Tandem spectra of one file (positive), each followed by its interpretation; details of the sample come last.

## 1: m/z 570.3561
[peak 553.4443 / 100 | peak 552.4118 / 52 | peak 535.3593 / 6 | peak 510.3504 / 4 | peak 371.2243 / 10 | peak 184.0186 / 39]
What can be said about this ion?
Ion formula probably C30H53NO7P+. This scan alone may not settle the call. Much of the strong signal is not assigned to this ion. It comes off at 7.2 min.

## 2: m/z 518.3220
[peak 518.3232 / 21 <C24H50NNaO7P+ (precursor)> | peak 459.2497 / 100 <C21H41NaO7P+ (C3H9N lost)> | peak 313.2748 / 71 <C19H37O3+> | peak 146.9822 / 99 <C2H5NaO4P+>]
Identity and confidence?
Tentatively the lipid LPC 16:0 (C24H50NO7P, [M+Na]+). It comes off at 7.3 min.

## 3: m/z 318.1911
[peak 318.1945 / 8 <C15H28NO6+ (precursor)> | peak 169.0861 / 5 <C9H13O3+ (C6H15NO3 lost)> | peak 157.0862 / 45 <C8H13O3+ (C7H15NO3 lost)> | peak 145.0499 / 6 <C6H9O4+ (C9H19NO2 lost)> | peak 141.0912 / 6 <C8H13O2+ (C7H15NO4 lost)> | peak 123.0807 / 9 <C8H11O+ (C7H17NO5 lost)> | peak 115.0755 / 35 <C6H11O2+> | peak 113.0598 / 8 <C6H9O2+> | peak 111.0442 / 5 <C6H7O2+> | peak 109.0646 / 5 <C7H9O+> | peak 101.0598 / 13 <C5H9O2+> | peak 99.0440 / 100 <C5H7O2+> | peak 97.0648 / 37 <C6H9O+> | peak 95.0856 / 7 <C7H11+>]
Best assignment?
Ion C15H28NO6+, likely [M+NH4]+ of C15H24O6; structure open. It comes off at 7.3 min.
Ranked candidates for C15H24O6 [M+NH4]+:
- 0.11 CC=COC1C(C2COC(C)(C)O2)OC2OC(C)(C)OC21
- 0.89 something else

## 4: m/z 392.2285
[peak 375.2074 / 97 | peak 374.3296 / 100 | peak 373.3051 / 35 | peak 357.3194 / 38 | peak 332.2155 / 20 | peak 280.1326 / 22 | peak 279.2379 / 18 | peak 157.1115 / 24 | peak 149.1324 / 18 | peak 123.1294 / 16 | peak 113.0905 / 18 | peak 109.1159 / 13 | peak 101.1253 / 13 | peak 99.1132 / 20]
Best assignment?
Ion formula probably C18H34NO8+. This scan alone may not settle the call. It comes off at 7.4 min.

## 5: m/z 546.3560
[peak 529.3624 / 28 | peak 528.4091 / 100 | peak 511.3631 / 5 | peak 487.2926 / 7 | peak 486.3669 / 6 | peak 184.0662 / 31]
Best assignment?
Ion formula probably C28H53NO7P+. This scan alone may not settle the call. Much of the strong signal is not assigned to this ion. It comes off at 7.5 min.

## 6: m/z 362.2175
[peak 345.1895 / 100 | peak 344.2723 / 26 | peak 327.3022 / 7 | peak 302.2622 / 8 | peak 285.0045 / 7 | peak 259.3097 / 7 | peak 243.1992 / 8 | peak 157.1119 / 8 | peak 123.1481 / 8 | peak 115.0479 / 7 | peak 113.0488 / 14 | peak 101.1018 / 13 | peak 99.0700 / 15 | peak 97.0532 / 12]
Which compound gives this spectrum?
The ion is C17H32NO7+. This scan alone may not settle the call. It comes off at 7.5 min.

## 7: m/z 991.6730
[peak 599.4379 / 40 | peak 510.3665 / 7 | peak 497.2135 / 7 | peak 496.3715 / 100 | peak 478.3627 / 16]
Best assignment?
Ion formula probably C48H101N2O14P2+. This scan alone may not settle the call. It comes off at 7.6 min.

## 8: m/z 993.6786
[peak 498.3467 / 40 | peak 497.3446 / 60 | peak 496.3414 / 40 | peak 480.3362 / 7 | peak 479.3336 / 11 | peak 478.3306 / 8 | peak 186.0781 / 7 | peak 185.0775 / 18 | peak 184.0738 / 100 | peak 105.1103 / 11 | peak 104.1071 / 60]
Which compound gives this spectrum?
Ion formula probably C48H101N2O14P2+. The selected precursor is its M+2 isotope peak. It comes off at 7.6 min.

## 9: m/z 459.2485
[peak 459.2493 / 100 <C21H41NaO7P+ (precursor)> | peak 415.2222 / 3 <C19H37NaO6P+ (C2H4O lost)> | peak 313.2744 / 19 <C19H37O3+ (C2H4NaO4P lost)> | peak 146.9821 / 24 <C2H5NaO4P+>]
What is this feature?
[M+Na]+ of C21H41O7P; a weak lead is C=COP(=O)(O)OCC(O)COC(=O)CCCCCCCCCCCCCCC or something close to it. Class: Glycerophospholipids. It comes off at 7.6 min.
Ranked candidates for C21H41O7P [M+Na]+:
- 0.25 C=COP(=O)(O)OCC(O)COC(=O)CCCCCCCCCCCCCCC
- 0.10 CCCCCCCCCCCCCCCC(=O)OCC(O)COP1(=O)OCCO1 (in silico)
- 0.65 something else

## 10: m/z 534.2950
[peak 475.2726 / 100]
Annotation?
Ion formula probably C24H50KNO7P+. This scan alone may not settle the call. Much of the strong signal is not assigned to this ion. It comes off at 7.6 min.

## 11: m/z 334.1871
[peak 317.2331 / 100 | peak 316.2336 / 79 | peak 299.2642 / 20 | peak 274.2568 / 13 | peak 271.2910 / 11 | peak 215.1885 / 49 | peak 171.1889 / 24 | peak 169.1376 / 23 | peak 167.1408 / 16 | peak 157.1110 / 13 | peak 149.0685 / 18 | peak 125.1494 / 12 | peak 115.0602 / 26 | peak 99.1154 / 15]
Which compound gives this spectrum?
Ion formula probably C15H28NO7+. This scan alone may not settle the call. It comes off at 7.7 min.

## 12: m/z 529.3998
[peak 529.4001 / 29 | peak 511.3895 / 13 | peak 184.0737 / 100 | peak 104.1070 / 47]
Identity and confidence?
Tentative formulas, best first: C32H53N2O4+, score 0.82; C25H58N2O7P+, score 0.15. Top candidate: [M+H]+ of C32H52N2O4. Assuming C32H53N2O4+: main product ions: 511.3895 C32H51N2O3+, 104.1070 C5H14NO+. Precursor loses H2O to 511.3895. It comes off at 7.7 min.

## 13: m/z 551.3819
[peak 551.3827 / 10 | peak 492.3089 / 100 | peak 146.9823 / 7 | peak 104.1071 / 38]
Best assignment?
Precursor loses C3H9N to 492.3089. Low-mass fragments fit 104.1071 C5H14NO+. Often a marker: 104.1071 (choline); isomers are possible. It comes off at 7.7 min.

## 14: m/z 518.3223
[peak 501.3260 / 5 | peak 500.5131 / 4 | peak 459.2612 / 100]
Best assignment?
Ion formula probably C24H50NNaO7P+. This scan alone may not settle the call. Much of the strong signal is not assigned to this ion. It comes off at 7.7 min.

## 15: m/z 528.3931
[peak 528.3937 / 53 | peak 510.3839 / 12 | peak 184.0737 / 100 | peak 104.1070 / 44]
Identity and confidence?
Tentative formulas, best first: C28H55N3O4P+, score 0.08. Precursor loses H2O to 510.3839. Low-mass fragments fit 104.1070 C5H14NO+. Often a marker: 104.1070 (choline); isomers are possible. It comes off at 7.8 min.

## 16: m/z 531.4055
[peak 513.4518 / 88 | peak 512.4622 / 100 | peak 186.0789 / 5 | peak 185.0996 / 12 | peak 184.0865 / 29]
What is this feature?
Ion formula probably C33H55O5+. This scan alone may not settle the call. Much of the strong signal is not assigned to this ion. It comes off at 7.8 min.

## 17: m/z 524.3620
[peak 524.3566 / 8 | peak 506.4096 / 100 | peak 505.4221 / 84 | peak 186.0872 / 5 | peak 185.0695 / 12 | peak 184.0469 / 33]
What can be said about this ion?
The ion is C26H53NO7P+. The selected precursor is its M+2 isotope peak. It comes off at 7.8 min.

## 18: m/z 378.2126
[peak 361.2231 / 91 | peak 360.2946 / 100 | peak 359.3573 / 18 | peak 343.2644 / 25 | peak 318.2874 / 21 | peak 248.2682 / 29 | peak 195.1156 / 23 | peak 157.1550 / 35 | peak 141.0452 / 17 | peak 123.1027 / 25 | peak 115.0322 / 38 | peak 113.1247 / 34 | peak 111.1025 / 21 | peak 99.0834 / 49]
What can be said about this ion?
Low-mass fragments fit 141.0452 C9H5N2+. It comes off at 7.9 min.

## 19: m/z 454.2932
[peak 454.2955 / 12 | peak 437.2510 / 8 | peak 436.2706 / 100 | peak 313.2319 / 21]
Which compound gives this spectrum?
The ion is C21H45NO7P+. This scan alone may not settle the call. Much of the strong signal is not assigned to this ion. It comes off at 7.9 min.

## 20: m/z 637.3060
[peak 637.3074 / 13 <C33H51O8P2+ (precursor)> | peak 581.2441 / 100 <C29H43O8P2+ (C4H8 lost)> | peak 525.1819 / 38 <C25H35O8P2+ (C8H16 lost)> | peak 469.1192 / 4 <C21H27O8P2+ (C12H24 lost)> | peak 393.0874 / 16 <C15H23O8P2+> | peak 337.0245 / 7 <C11H15O8P2+>]
Identity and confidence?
Ion formula probably C33H51O8P2+. Another ion of the same compound would help confirm this. It comes off at 7.9 min.

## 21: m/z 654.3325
[peak 654.3329 / 100 <C33H54NO8P2+ (precursor)> | peak 637.3069 / 85 <C33H51O8P2+ (NH3 lost)> | peak 598.2704 / 69 <C29H46NO8P2+ (C4H8 lost)> | peak 581.2438 / 93 <C29H43O8P2+ (C4H11N lost)> | peak 542.2082 / 11 <C25H38NO8P2+ (C8H16 lost)> | peak 525.1790 / 18 <C25H35O8P2+ (C8H19N lost)> | peak 393.0885 / 5 <C15H23O8P2+> | peak 369.1835 / 44 <C19H30O5P+> | peak 184.0738 / 48 <C5H15NO4P+>]
What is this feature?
Ion formula probably C33H54NO8P2+. This scan alone may not settle the call. It comes off at 7.9 min.

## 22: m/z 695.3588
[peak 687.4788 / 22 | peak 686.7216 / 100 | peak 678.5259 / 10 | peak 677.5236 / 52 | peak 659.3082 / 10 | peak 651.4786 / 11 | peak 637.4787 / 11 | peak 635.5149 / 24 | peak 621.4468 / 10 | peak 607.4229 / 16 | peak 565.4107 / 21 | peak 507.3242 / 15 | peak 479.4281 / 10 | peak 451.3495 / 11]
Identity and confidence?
Ion formula probably C35H57N2O8P2+. Another ion of the same compound would help confirm this. It comes off at 7.9 min.

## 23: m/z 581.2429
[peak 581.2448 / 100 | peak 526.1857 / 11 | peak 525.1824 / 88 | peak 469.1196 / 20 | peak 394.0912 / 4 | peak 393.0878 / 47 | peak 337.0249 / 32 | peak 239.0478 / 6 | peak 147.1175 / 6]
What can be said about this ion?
Precursor loses C4H8 to 525.1824. Low-mass fragments fit 147.1175 C11H15+. It comes off at 8.0 min.

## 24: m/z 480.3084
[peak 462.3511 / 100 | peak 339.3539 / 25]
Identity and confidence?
Ion formula probably C23H47NO7P+. This scan alone may not settle the call. Much of the strong signal is not assigned to this ion. It comes off at 8.0 min.

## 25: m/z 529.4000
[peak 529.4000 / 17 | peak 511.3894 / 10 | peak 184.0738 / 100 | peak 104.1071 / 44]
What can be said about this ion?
Tentative formulas, best first: C32H53N2O4+, score 0.86; C25H58N2O7P+, score 0.12. Top candidate: [M+H]+ of C32H52N2O4. Assuming C32H53N2O4+: assigned ions: 511.3894 C32H51N2O3+, 104.1071 C5H14NO+. Precursor loses H2O to 511.3894. It comes off at 8.1 min.

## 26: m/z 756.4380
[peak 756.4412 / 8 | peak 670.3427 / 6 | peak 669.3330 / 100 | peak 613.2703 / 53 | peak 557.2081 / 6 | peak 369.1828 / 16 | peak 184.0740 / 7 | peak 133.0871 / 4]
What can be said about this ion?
Tentative formulas, best first: C48H58N3O5+, score 0.08. It comes off at 8.2 min.

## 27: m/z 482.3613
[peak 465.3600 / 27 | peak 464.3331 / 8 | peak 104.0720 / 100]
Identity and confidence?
The ion is C24H53NO6P+. This scan alone may not settle the call. It comes off at 8.3 min.

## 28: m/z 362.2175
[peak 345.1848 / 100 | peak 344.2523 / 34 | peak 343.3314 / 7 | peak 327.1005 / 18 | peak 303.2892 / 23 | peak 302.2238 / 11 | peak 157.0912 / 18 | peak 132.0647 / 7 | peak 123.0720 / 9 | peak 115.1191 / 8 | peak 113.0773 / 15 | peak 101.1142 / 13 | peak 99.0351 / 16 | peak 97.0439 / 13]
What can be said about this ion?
The ion is C17H32NO7+. This scan alone may not settle the call. It comes off at 8.4 min.

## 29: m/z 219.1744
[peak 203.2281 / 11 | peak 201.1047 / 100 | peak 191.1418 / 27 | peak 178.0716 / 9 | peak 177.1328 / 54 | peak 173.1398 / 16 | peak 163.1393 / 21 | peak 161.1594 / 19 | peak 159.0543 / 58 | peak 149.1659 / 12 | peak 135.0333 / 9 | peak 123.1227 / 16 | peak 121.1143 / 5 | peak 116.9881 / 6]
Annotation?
Ion formula probably C15H23O+. This scan alone may not settle the call. It comes off at 8.4 min.

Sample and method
Sample origin: Homo sapiens
Instrument: LTQ Velos ETD
Method: LC-MS/MS lipidomics positive mode
Clinical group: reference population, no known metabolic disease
Material: blood plasma
Data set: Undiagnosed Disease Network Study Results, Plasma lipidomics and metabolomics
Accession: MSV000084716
